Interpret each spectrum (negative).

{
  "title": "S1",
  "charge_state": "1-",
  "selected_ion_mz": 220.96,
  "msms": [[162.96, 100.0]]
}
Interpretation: Composition C8H5Cl2O3-; not identified further. The selected precursor is its M+2 isotope peak. tR 2515 s. CE 35.

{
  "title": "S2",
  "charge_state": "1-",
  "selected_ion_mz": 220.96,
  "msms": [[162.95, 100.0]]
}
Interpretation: Composition C8H5Cl2O3-; not identified further. The selected precursor is its M+2 isotope peak. tR 2519 s. CE 35.

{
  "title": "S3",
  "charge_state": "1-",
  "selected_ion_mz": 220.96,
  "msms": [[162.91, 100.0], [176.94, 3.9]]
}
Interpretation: Best ion formula, uncertain: C8H5Cl2O3-. The selected precursor is its M+2 isotope peak. tR 2514 s. CE 35.

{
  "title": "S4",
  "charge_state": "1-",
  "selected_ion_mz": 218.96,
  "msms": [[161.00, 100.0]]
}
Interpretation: Composition C8H5Cl2O3-; not identified further. This scan alone may not settle the call. tR 2517 s. CE 35.

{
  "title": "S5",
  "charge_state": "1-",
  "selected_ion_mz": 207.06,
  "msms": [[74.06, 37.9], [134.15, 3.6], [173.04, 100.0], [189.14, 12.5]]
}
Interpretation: Best ion formula, uncertain: C10H11N2OS-. May be an in-source fragment. tR 2514 s. CE 35.

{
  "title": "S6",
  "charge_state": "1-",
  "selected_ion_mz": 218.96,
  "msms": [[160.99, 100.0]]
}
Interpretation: Best ion formula, uncertain: C8H5Cl2O3-. This scan alone may not settle the call. tR 2518 s. CE 35.

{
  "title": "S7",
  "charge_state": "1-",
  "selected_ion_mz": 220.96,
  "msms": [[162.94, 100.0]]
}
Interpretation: Composition C8H5Cl2O3-; not identified further. The selected precursor is its M+2 isotope peak. tR 2517 s. CE 35.

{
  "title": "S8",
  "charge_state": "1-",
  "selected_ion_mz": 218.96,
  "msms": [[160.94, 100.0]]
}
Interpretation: Composition C8H5Cl2O3-; not identified further. This scan alone may not settle the call. tR 2524 s. CE 35.

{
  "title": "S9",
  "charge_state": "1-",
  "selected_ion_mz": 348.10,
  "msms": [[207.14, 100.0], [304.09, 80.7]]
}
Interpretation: Best ion formula, uncertain: C16H18N3O4S-. This scan alone may not settle the call. tR 2520 s. CE 35.

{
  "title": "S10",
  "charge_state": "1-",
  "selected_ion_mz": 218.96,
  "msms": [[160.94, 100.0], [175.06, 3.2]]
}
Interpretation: Composition C8H5Cl2O3-; not identified further. This scan alone may not settle the call. tR 2515 s. CE 35.

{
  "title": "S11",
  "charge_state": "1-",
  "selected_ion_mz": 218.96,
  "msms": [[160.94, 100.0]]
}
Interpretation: Best ion formula, uncertain: C8H5Cl2O3-. tR 2522 s. CE 35.

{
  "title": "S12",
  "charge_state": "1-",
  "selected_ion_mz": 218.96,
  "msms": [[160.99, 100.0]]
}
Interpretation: Best ion formula, uncertain: C8H5Cl2O3-. tR 2525 s. CE 35.

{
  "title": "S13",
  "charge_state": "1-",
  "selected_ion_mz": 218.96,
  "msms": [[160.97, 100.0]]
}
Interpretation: Best ion formula, uncertain: C8H5Cl2O3-. This scan alone may not settle the call. tR 2520 s. CE 35.

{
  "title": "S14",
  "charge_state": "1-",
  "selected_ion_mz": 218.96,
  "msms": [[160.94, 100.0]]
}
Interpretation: Composition C8H5Cl2O3-; not identified further. This scan alone may not settle the call. tR 2513 s. CE 35.

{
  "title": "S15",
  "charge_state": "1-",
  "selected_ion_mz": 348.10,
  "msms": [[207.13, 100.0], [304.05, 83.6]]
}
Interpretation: Best ion formula, uncertain: C16H18N3O4S-. This scan alone may not settle the call. tR 2516 s. CE 35.

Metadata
Listed for the study as a whole: Jatropha curcas, blank sample
Instrument: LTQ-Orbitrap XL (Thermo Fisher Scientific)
This injection: isolate: KDRI2022_SE15_JC0001; dev stage: stage 1 (female flower-buds); tissue: fruit; organism: Jatropha curcas
Title: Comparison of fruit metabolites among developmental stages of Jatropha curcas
